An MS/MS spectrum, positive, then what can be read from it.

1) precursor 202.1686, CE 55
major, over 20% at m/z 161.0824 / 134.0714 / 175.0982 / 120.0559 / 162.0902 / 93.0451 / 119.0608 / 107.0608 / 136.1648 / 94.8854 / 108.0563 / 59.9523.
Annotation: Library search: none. No confident formula. The spectrum may be mixed. RT = 13.7 min

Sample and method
Organism or sample type: Bacteroides thetaiotaomicron
MS platform: Thermo Q-Exactive HF
Preparation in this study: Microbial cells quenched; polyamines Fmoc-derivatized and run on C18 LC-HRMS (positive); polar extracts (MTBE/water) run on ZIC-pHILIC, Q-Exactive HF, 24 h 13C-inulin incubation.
Strain: ATCC 29148
Treatment: 13C-labelled inulin tracer
Method: Fmoc-derivatization-LC-HRMS
Material: microbial cells
Time: 24 h
Project: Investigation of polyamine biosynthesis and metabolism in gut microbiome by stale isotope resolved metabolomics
